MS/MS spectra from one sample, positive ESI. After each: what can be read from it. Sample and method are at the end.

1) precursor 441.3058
86.097:15[C5H12N+] 102.054:5[C4H8NO2+] 110.070:13 112.079:6 120.081:23[C8H10N+] 129.102:17[C6H13N2O+] 136.076:17[C8H10NO+] 142.064:4[C10H8N+] 147.113:5[C6H15N2O2+] 159.091:11[C10H11N2+] 167.083:6 167.115:5 169.134:6 183.146:11 185.088:5 185.130:6 185.162:5 187.141:8 197.126:10 199.185:8 201.124:7 209.098:5 211.147:6[C16H19+] 213.085:8[C9H13N2O4+] 214.154:7[C10H20N3O2+] 215.138:100[C10H19N2O3+] 225.163:6[C17H21+] 229.153:23 230.158:6 242.154:6 243.132:6 244.133:4 246.125:5 270.178:6 326.169:5[C15H24N3O5+ loss of C7H17N] 392.205:5
Result: Tentative composition C22H41N4O5+. RT 211 s.

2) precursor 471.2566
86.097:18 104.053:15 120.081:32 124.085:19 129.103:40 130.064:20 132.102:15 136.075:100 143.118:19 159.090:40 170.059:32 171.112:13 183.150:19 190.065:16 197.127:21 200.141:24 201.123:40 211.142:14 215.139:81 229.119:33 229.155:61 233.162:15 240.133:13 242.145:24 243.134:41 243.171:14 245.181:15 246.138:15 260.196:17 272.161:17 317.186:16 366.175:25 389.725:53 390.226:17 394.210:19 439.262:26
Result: Low-mass fragments fit 171.112 C8H15N2O2+, 143.118 C7H15N2O+, 136.075 C8H10NO+, 130.064 C9H8N+, 120.081 C8H10N+. Commonly read as 136.075 (tyrosine immonium), 130.064 (indole methylene), 120.081 (phenylalanine immonium), though other structures fit. No formula scored well. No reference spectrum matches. RT 212 s.

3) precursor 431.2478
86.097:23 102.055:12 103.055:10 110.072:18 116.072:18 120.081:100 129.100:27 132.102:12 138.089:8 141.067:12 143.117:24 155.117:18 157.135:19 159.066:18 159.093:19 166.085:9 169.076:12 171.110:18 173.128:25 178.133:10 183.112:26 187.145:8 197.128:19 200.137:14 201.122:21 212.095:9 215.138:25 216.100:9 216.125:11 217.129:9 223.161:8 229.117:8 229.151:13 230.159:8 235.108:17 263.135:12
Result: Low-mass fragments fit 173.128 C8H17N2O2+, 159.066 C8H7N4+, 120.081 C8H10N+, 102.055 C4H8NO2+, 86.097 C5H12N+. Commonly read as 120.081 (phenylalanine immonium), 86.097 (leucine or isoleucine immonium), though other structures fit. No formula scored well. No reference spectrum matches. RT 212 s.

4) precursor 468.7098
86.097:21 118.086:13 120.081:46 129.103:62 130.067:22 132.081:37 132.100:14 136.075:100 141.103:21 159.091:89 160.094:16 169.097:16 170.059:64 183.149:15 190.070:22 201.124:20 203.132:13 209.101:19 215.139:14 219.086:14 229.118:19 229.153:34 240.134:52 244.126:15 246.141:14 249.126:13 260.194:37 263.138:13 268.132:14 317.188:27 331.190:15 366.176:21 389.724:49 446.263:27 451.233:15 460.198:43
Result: Low-mass fragments fit 159.091 C10H11N2+, 132.081 C9H10N+, 118.086 C5H12NO2+. Commonly read as 159.091 (tryptophan immonium), though other structures fit. No formula scored well. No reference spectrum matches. RT 212 s.

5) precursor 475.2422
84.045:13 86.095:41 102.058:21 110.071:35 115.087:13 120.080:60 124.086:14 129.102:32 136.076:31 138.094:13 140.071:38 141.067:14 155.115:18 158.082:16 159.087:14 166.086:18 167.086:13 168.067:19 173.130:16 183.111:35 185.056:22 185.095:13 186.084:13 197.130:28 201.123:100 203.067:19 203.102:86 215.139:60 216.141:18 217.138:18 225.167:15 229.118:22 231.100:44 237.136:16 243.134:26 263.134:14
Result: Low-mass fragments fit 136.076 C8H10NO+, 129.102 C6H13N2O+, 110.071 C5H8N3+, 86.095 C5H12N+, 84.045 C4H6NO+. Commonly read as 136.076 (tyrosine immonium), 110.071 (histidine immonium), 86.095 (leucine or isoleucine immonium), though other structures fit. No formula scored well. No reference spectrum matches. RT 212 s.

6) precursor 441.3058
86.097:15 110.071:6[C5H8N3+] 112.087:4[C5H10N3+] 120.079:12 129.103:11 136.076:11[C8H10NO+] 157.107:5 183.146:8 187.142:8 199.178:14 211.140:5[C6H19N4O4+] 213.090:5[C14H13O2+] 215.138:100[C10H19N2O3+] 216.140:14 227.115:6 229.155:15[C11H21N2O3+] 270.191:6 355.282:4
Result: Tentative composition C22H41N4O5+. This scan alone may not settle the call. RT 213 s.

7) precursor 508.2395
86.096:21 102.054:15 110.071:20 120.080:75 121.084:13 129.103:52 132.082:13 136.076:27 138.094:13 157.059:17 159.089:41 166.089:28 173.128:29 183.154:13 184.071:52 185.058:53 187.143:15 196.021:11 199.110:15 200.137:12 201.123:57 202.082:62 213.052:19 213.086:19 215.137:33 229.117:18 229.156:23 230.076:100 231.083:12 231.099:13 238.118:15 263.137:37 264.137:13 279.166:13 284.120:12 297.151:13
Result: Low-mass fragments fit 173.128 C8H17N2O2+, 136.076 C8H10NO+, 120.080 C8H10N+, 110.071 C5H8N3+, 102.054 C4H8NO2+, 86.096 C5H12N+. Commonly read as 136.076 (tyrosine immonium), 120.080 (phenylalanine immonium), 110.071 (histidine immonium), though other structures fit. No formula scored well. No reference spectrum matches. RT 213 s.

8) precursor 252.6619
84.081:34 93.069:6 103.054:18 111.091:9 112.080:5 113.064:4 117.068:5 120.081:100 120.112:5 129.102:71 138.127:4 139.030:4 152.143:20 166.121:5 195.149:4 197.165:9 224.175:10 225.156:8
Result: No formula scored well. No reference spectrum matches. RT 214 s.

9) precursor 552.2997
86.096:43[C5H12N+] 110.071:37[C5H8N3+] 120.080:100[C8H10N+] 129.101:43[C6H13N2O+] 132.081:13[C9H10N+] 132.100:13 136.075:56[C8H10NO+] 145.061:16[C5H9N2O3+] 145.096:15[C6H13N2O2+] 155.079:19[C5H9N5O+•] 157.131:14 159.092:22[C10H11N2+] 167.083:16 171.111:24 173.090:14 177.106:12 185.092:21[C8H13N2O3+] 201.124:34 203.135:15 215.139:26 216.140:14 229.154:19[C11H21N2O3+] 231.111:34[C11H13N5O+•] 233.147:13 257.138:19 258.145:56 263.132:15 285.130:12[C12H19N3O5+•] 286.150:13 295.165:12[C15H23N2O4+] 297.157:44 312.186:14[C10H26N5O6+] 314.144:13[C12H20N5O5+] 325.149:27[C14H21N4O5+] 326.170:15[C15H24N3O5+] 438.259:14[C22H36N3O6+ loss of C4H6N2O2]
Result: Tentative composition C26H42N5O8+. This scan alone may not settle the call. RT 214 s.

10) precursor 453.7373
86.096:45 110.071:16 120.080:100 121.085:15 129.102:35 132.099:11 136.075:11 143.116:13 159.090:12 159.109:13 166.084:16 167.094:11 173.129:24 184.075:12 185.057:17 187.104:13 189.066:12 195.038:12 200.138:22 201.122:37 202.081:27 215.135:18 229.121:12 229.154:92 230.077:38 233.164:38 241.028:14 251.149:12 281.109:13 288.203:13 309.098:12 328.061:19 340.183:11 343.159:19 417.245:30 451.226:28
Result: Low-mass fragments fit 136.075 C8H10NO+, 129.102 C6H13N2O+, 120.080 C8H10N+, 110.071 C5H8N3+, 86.096 C5H12N+. Commonly read as 120.080 (phenylalanine immonium), 110.071 (histidine immonium), though other structures fit. No formula scored well. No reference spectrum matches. RT 215 s.

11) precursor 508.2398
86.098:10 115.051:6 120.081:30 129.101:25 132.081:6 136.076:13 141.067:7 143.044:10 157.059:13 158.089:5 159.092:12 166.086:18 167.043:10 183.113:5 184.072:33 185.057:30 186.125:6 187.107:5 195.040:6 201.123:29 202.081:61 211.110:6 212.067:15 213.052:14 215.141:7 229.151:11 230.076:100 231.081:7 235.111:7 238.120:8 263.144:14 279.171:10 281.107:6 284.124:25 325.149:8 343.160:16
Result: Low-mass fragments fit 136.076 C8H10NO+, 132.081 C9H10N+. No formula scored well. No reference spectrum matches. RT 216 s.

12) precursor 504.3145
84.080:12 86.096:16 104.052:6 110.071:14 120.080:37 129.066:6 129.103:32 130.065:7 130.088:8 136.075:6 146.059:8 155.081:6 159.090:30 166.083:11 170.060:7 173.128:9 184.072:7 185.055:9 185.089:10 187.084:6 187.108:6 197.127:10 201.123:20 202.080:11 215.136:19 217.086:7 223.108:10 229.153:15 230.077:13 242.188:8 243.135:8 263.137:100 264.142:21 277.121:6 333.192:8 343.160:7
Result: Low-mass fragments fit 173.128 C8H17N2O2+, 155.081 C7H11N2O2+, 130.065 C9H8N+, 129.066 C5H9N2O2+, 120.080 C8H10N+, 86.096 C5H12N+, 84.080 C5H10N+. Commonly read as 120.080 (phenylalanine immonium), though other structures fit. No formula scored well. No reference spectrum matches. RT 216 s.

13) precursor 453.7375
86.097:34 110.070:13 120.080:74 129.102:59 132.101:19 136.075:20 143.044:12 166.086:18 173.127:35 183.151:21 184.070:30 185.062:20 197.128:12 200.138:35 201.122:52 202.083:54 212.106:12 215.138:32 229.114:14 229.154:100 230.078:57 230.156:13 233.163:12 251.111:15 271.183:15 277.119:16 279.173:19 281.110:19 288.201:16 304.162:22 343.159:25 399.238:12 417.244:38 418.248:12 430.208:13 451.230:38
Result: Low-mass fragments fit 166.086 C9H12NO2+, 143.044 C5H7N2O3+, 136.075 C8H10NO+, 129.102 C6H13N2O+, 120.080 C8H10N+, 110.070 C5H8N3+. Commonly read as 136.075 (tyrosine immonium), 120.080 (phenylalanine immonium), though other structures fit. No formula scored well. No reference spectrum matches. RT 216 s.

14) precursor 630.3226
136.075:70[C8H10NO+] 201.122:48[C9H17N2O3+] 205.092:41[C6H13N4O4+] 213.161:40 215.139:48[C10H19N2O3+] 229.111:35 229.152:100 249.121:59[C11H15N5O2+•] 272.171:41[C11H22N5O3+] 277.117:45[C14H17N2O4+] 281.147:58[C12H19N5O3+•] 282.156:39[C14H22N2O4+•] 286.140:64[C13H16N7O+] 293.115:43[C15H13N6O+] 297.156:37 300.161:82[C7H22N7O6+] 313.151:62 316.112:51 328.180:44[C22H22N3+] 372.186:42[C15H26N5O6+] 385.216:37 387.155:39 388.136:35[C16H18N7O5+] 399.226:39[C23H31N2O4+] 401.165:38[C16H25N4O8+] 410.232:45[C25H32NO4+] 413.239:60[C19H33N4O6+] 428.241:51[C25H34NO5+] 472.245:69 473.237:37[C24H33N4O6+ loss of C6H11N3O2] 500.236:68 512.301:59 513.319:37 627.377:42 628.310:34 628.369:60
Result: Tentative composition C30H44N7O8+. The call may need more than this one scan. RT 218 s.
Possible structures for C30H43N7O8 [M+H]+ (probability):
  NCCCCC(NC(=O)C1CCC(=O)N1)C(=O)NC(Cc1ccccc1)C(=O)N1CCCC1C(=O)NC(CCC(N)=O)C(=O)O (in silico) (0.13)
  something else (0.87)

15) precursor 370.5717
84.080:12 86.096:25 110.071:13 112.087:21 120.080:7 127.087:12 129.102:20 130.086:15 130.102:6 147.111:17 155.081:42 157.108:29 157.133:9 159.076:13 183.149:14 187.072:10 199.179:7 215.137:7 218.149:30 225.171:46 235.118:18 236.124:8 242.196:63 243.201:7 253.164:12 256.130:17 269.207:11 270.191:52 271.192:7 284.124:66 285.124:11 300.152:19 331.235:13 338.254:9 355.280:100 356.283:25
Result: Low-mass fragments fit 159.076 C6H11N2O3+, 155.081 C7H11N2O2+, 130.086 C6H12NO2+, 129.102 C6H13N2O+, 120.080 C8H10N+, 110.071 C5H8N3+, 86.096 C5H12N+. Commonly read as 86.096 (leucine or isoleucine immonium), though other structures fit. No formula scored well. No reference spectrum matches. RT 219 s.

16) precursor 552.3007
84.084:6 86.096:48[C5H12N+] 102.056:10 120.081:11[C8H10N+] 129.101:32[C6H13N2O+] 130.087:11[C6H12NO2+] 136.077:12 145.061:17[C5H9N2O3+] 147.113:17[C6H15N2O2+] 155.081:16[C7H11N2O2+] 182.080:10[C9H12NO3+] 199.181:15 201.122:22[C9H17N2O3+] 213.122:11[C10H17N2O3+] 215.137:13 218.149:14[C9H20N3O3+] 225.169:9 229.118:8[C10H17N2O4+] 229.156:6 230.150:12[C10H20N3O3+] 240.134:6[C11H18N3O3+] 253.163:9[C11H25O6+] 256.128:6[C11H18N3O4+] 258.143:100[C11H20N3O4+] 259.145:12 284.124:18[C12H18N3O5+] 295.164:26[C15H23N2O4+] 297.156:29 325.151:14 343.239:6 366.248:12 383.274:7 468.364:16 479.329:8 496.357:23 497.366:8
Result: Tentative composition C26H42N5O8+. RT 219 s.

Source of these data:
Sample origin: Homo sapiens
MS platform: maXis
Study design: Longitudinal sputum samples from six adults with cystic fibrosis were collected over about a year through stable periods, exacerbations and antibiotic treatment. The study examines how the microbiome and metabolome change over time and across disease states.
Material: sputum
Extract: ethyl acetate and methanol
Clinical group: cystic fibrosis
Method: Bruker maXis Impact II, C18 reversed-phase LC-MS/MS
Study: Longitudinal CF Sputum Samples
Repository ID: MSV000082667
